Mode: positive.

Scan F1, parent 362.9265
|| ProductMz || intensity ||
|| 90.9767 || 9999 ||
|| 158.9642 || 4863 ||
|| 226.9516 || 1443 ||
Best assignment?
Likely salt cluster ion: C5H5O10Na6+. RT = 35 s

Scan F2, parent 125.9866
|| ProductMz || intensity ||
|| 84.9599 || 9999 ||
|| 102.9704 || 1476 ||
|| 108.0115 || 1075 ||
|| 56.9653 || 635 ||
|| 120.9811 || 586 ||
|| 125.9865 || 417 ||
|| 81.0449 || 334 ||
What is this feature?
Likely calcium adduct ion: CaC3H4NO2+. RT = 45 s

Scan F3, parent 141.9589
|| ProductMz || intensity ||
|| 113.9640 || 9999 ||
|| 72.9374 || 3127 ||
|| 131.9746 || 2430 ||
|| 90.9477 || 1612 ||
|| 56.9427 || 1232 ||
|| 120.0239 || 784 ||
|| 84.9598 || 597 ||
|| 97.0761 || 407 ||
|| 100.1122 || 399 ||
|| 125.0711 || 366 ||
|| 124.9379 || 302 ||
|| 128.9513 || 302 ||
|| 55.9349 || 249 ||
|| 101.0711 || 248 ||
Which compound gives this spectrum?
Reads as inorganic or metal-containing ion. RT = 53 s

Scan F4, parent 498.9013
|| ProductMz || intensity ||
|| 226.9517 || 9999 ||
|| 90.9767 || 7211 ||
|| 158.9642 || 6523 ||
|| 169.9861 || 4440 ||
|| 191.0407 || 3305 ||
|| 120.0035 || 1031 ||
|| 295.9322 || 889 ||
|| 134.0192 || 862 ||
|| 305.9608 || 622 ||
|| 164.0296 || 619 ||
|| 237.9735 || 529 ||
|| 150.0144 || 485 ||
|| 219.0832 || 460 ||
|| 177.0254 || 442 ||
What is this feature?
Likely salt cluster ion: C7H3O10F6Na6+. RT = 37 s

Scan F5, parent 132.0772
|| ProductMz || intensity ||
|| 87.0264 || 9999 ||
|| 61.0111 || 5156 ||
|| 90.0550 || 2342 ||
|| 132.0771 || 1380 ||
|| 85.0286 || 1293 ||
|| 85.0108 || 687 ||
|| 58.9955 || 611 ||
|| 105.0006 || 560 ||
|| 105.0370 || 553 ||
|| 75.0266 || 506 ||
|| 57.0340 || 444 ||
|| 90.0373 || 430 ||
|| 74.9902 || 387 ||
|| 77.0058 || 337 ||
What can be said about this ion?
The ion is C4H10N3O2+. Much of the strong signal is not assigned to this ion. RT = 51 s

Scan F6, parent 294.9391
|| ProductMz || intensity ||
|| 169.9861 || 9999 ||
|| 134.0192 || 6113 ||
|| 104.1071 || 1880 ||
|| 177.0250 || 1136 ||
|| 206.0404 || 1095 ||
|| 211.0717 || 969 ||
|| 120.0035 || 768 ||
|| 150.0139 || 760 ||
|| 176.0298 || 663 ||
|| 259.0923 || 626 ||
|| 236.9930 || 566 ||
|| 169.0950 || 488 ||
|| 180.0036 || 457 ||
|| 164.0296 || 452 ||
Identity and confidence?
Reads as inorganic or metal-containing ion. A better scan would help confirm this. RT = 37 s

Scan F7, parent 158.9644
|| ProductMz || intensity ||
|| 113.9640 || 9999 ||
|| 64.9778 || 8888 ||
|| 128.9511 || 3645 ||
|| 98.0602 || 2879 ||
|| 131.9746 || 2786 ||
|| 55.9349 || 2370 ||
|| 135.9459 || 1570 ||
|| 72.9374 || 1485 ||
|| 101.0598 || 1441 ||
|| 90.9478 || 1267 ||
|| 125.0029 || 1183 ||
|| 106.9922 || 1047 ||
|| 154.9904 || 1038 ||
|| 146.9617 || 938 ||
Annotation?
Reads as inorganic or metal-containing ion. RT = 53 s

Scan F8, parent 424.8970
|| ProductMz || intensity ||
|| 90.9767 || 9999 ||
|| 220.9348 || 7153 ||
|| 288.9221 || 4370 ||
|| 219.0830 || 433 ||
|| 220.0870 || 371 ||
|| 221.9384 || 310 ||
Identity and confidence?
Reads as inorganic or metal-containing ion. A better scan would help confirm this. RT = 36 s

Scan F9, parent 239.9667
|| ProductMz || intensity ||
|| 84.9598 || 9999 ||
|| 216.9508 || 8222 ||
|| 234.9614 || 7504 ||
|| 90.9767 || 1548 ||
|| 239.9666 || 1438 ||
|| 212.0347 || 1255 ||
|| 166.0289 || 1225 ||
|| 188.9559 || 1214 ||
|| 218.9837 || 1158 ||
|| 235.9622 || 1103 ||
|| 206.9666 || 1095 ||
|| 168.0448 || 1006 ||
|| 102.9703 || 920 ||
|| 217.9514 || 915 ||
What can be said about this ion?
Reads as inorganic or metal-containing ion. RT = 34 s

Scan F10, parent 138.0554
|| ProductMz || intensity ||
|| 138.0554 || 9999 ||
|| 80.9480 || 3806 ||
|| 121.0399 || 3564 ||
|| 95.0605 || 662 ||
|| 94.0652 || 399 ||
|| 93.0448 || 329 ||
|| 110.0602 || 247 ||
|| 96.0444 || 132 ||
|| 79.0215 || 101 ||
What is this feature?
Tentative composition C7H8NO2+. RT = 41 s

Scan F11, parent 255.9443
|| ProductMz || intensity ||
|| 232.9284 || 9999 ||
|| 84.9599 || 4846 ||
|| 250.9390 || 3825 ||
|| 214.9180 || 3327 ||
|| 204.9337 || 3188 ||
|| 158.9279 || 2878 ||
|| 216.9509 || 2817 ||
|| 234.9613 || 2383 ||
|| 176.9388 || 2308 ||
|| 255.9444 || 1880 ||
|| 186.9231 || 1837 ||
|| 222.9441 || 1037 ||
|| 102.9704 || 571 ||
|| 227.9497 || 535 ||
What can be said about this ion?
Reads as inorganic or metal-containing ion. RT = 34 s

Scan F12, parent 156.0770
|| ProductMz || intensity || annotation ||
|| 110.0715 || 9999 || C5H8N3+ histidine immonium ||
|| 156.0770 || 2114 || C6H10N3O2+ precursor ||
|| 79.0215 || 1847 ||  ||
|| 125.0029 || 842 ||  ||
|| 106.9921 || 751 ||  ||
|| 111.0750 || 543 ||  ||
|| 95.0606 || 458 || C5H7N2+ ||
|| 97.0078 || 411 ||  ||
|| 97.0649 || 370 ||  ||
|| 74.9313 || 250 ||  ||
|| 111.0808 || 240 ||  ||
|| 124.9378 || 238 ||  ||
|| 83.0605 || 229 ||  ||
|| 93.0449 || 215 ||  ||
What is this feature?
[M+H]+ of C6H9N3O2, probably histidine, NC(Cc1c[nH]cn1)C(=O)O. Class: Carboxylic acids and derivatives. A better scan would help confirm this. RT = 49 s.
Possible structures for C6H9N3O2 [M+H]+ (probability): histidine, NC(Cc1c[nH]cn1)C(=O)O 88% | other 12%

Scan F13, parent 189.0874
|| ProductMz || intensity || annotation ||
|| 130.0503 || 9999 || C5H8NO3+ ||
|| 128.0346 || 3847 || C5H6NO3+ ||
|| 84.0446 || 3347 || C4H6NO+ ||
|| 100.0394 || 2571 || C4H6NO2+ ||
|| 84.0810 || 1943 || C5H10N+ ||
|| 144.1022 || 1742 ||  ||
|| 132.9877 || 1695 ||  ||
|| 126.0918 || 1656 ||  ||
|| 128.9513 || 1640 ||  ||
|| 146.0451 || 954 || C5H8NO4+ ||
|| 147.0767 || 896 || C5H11N2O3+ ||
|| 72.0447 || 871 || C3H6NO+ ||
|| 166.9435 || 793 ||  ||
|| 172.0608 || 725 || C7H10NO4+ ||
Which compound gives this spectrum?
Tentatively Aceglutamide, CC(=O)NC(CCC(N)=O)C(=O)O (C7H12N2O4, [M+H]+). Class: Carboxylic acids and derivatives. RT = 46 s.
Possible structures for C7H12N2O4 [M+H]+ (probability): Aceglutamide, CC(=O)NC(CCC(N)=O)C(=O)O 58% | other 42%

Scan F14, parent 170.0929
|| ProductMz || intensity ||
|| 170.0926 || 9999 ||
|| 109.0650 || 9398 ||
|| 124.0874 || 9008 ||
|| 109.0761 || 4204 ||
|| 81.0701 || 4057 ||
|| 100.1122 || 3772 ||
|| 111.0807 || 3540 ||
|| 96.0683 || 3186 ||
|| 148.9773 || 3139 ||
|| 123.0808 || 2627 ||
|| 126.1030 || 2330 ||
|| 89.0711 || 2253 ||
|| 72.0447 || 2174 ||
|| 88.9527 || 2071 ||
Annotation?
C7H12N3O2+; most likely C7H11N3O2 as [M+H]+. No structure assigned. RT = 49 s

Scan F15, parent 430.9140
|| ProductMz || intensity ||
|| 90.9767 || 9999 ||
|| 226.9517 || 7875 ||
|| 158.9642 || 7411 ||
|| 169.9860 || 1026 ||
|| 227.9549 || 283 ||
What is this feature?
Likely salt cluster ion: C6H6O12Na7+. RT = 37 s

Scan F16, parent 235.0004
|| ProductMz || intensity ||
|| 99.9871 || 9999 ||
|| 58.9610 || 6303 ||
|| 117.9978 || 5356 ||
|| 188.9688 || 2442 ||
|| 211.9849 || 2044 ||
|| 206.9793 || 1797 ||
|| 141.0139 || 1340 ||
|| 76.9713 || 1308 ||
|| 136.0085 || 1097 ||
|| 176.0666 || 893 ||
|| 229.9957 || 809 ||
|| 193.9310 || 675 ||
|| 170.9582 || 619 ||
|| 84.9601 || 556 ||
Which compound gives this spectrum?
Reads as inorganic or metal-containing ion. RT = 54 s

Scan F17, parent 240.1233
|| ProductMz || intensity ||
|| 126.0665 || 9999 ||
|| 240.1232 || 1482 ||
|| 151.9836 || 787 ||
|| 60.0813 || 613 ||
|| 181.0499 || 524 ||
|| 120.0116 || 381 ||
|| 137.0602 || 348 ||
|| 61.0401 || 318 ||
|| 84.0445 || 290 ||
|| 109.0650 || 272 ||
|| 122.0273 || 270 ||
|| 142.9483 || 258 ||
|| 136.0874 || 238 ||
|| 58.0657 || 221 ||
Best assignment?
The ion is C12H18NO4+. A better scan would help confirm this. RT = 50 s

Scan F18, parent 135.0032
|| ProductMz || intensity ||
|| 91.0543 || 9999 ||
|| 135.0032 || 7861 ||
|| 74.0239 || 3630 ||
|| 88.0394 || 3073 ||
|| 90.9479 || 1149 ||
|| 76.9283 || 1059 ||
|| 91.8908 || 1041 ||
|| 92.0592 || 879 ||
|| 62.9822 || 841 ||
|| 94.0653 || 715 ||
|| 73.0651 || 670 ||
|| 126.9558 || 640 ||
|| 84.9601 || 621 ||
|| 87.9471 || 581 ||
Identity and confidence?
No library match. Formula: undetermined. RT = 50 s

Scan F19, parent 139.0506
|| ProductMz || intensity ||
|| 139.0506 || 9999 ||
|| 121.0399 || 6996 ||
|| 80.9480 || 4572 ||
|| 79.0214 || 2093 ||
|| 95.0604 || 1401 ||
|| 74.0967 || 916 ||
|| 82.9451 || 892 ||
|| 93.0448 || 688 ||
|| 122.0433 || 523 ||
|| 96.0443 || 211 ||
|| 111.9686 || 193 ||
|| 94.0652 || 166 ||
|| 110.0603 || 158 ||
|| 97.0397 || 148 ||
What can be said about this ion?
[M+H]+ of C6H6N2O2, probably Urocanic acid, O=C(O)C=Cc1cnc[nH]1. RT = 43 s

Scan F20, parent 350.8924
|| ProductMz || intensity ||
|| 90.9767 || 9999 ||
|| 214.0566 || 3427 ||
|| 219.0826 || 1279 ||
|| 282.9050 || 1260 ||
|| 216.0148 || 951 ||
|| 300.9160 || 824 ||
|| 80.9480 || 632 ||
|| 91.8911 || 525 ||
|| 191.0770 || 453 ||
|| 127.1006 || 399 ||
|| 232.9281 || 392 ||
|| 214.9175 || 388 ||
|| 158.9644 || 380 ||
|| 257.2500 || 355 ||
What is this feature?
Reads as inorganic or metal-containing ion. A better scan would help confirm this. RT = 35 s

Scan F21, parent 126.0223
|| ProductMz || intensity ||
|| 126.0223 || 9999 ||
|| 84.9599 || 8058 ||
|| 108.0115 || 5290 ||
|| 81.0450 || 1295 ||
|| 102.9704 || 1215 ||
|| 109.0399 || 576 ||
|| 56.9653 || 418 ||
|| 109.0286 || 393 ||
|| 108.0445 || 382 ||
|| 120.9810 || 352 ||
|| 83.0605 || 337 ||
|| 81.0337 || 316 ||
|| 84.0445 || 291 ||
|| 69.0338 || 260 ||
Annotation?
The ion is C2H8NO3S+. RT = 41 s

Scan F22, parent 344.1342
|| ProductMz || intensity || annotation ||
|| 326.1237 || 9999 || C15H20NO7+ ||
|| 308.1130 || 7450 || C15H18NO6+ ||
|| 280.1182 || 4831 || C14H18NO5+ ||
|| 136.0762 || 4357 || C8H10NO+ ||
|| 148.0761 || 3625 || C9H10NO+ ||
|| 165.0550 || 3520 || C9H9O3+ ||
|| 182.0816 || 3503 || C9H12NO3+ ||
|| 164.9303 || 1924 ||  ||
|| 327.1273 || 1849 ||  ||
|| 127.0392 || 1518 || C6H7O3+ ||
|| 97.0286 || 1488 || C5H5O2+ ||
|| 309.1167 || 1221 ||  ||
|| 123.0443 || 1139 || C7H7O2+ ||
|| 147.0444 || 1129 || C9H7O2+ ||
Best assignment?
[M+H]+ of C15H21NO8; probably N-Fructosyl tyrosine, O=C(O)C(Cc1ccc(O)cc1)NCC1(O)OC(CO)C(O)C1O or a near isomer. Class: Carboxylic acids and derivatives. RT = 56 s.
Possible structures for C15H21NO8 [M+H]+ (probability): N-(1-deoxy-fructopyranos-1-yl)-tyrosine betaine, O=C(O)C(Cc1ccc(O)cc1)NCC1(O)OCC(O)C(O)C1O 18% | N-Fructosyl tyrosine, O=C(O)C(Cc1ccc(O)cc1)NCC1(O)OC(CO)C(O)C1O 17% | O=C(O)C(Cc1ccc(O)cc1)NCC(=O)C(O)C(O)C(O)CO 3% | other 62%

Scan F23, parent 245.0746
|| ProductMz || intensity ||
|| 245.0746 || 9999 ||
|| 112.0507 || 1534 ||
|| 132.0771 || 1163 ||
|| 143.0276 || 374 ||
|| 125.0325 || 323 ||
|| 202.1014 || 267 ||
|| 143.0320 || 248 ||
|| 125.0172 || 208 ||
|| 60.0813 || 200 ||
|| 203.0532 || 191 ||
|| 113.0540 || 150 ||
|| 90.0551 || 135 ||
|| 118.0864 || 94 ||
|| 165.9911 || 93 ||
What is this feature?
The ion is C7H14N2NaO6+. This ion alone may not settle the call. RT = 40 s

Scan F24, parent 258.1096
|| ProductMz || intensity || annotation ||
|| 126.0665 || 9999 || C5H8N3O+ ||
|| 104.1071 || 8764 ||  ||
|| 127.0505 || 6313 || C5H7N2O2+ ||
|| 80.9481 || 2269 ||  ||
|| 82.9451 || 1964 ||  ||
|| 258.1102 || 1694 || C10H16N3O5+ precursor ||
|| 164.9303 || 1167 ||  ||
|| 112.0507 || 838 || C4H6N3O+ ||
|| 125.0002 || 826 ||  ||
|| 81.0449 || 704 || C4H5N2+ ||
|| 114.0665 || 550 || C4H8N3O+ ||
|| 184.0738 || 479 ||  ||
|| 84.0445 || 475 || C4H6NO+ ||
|| 105.1105 || 451 ||  ||
Best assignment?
Tentative composition C10H16N3O5+. RT = 42 s.
Possible structures for C10H15N3O5 [M+H]+ (probability): 5-Methylcytidine, Cc1cn(C2OC(CO)C(O)C2O)c(=O)nc1N 30% | Cc1c(C(N)=O)ncn1C1OC(CO)C(O)C1O 4% | other 66%

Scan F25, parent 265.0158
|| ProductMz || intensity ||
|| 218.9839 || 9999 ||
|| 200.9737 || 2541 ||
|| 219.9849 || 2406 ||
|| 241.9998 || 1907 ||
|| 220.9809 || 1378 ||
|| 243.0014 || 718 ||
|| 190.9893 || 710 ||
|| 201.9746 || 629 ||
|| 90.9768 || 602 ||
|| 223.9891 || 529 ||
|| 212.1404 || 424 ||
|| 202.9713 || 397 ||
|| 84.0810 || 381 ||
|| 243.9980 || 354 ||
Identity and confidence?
Reads as inorganic or metal-containing ion. RT = 34 s

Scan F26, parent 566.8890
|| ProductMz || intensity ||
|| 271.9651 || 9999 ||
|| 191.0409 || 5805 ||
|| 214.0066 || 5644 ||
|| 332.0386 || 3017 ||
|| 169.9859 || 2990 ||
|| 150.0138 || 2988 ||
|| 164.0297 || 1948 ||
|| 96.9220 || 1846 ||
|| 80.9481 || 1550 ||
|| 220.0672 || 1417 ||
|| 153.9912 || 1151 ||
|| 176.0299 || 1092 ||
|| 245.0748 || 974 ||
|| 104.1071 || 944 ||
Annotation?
Reads as inorganic or metal-containing ion. A better scan would help confirm this. RT = 37 s

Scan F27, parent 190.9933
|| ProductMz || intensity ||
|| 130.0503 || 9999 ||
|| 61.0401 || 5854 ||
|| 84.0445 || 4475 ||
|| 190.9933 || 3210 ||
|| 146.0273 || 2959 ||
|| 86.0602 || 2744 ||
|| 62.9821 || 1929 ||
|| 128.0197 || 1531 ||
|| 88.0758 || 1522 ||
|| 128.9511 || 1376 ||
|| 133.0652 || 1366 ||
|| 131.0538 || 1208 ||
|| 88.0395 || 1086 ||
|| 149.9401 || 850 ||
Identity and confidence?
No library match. Formula: undetermined. RT = 53 s

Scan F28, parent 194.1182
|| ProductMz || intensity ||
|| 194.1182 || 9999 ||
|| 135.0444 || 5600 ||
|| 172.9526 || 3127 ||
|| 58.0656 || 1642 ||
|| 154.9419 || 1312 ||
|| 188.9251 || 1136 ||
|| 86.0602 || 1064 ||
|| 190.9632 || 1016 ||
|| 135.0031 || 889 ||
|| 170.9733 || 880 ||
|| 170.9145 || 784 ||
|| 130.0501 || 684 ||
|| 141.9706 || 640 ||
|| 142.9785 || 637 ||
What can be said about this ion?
C11H16NO2+; most likely C11H15NO2 as [M+H]+. No structure assigned. RT = 45 s

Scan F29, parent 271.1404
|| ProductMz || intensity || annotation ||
|| 271.1403 || 9999 || C11H19N4O4+ precursor ||
|| 166.0977 || 6039 || C8H12N3O+ ||
|| 112.0507 || 4848 || C4H6N3O+ ||
|| 229.1298 || 2968 || C9H17N4O3+ ||
|| 116.0708 || 1595 || C5H10NO2+ ||
|| 70.0655 || 1295 || C4H8N+ ||
|| 114.0665 || 1148 || C4H8N3O+ ||
|| 253.1301 || 1103 || C11H17N4O3+ ||
|| 135.0033 || 1061 ||  ||
|| 138.1030 || 770 || C7H12N3+ ||
|| 167.1012 || 699 ||  ||
|| 158.0814 || 655 || C7H12NO3+ ||
|| 142.9484 || 648 ||  ||
|| 212.9756 || 518 ||  ||
Annotation?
C11H19N4O4+; most likely C11H18N4O4 as [M+H]+. No structure assigned. Class: Carboxylic acids and derivatives. RT = 54 s.
Possible structures for C11H18N4O4 [M+H]+ (probability): CC(=O)NC(CCCN=C1NC(=O)C(C)N1)C(=O)O (in silico) 20% | other 80%

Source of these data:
Species: Rattus norvegicus
MS platform: Q Exactive
Sex: male
Time: baseline
Project: Nicotine Feeding Response Metabolomics
Keywords: nicotine, untargetted metabolomics
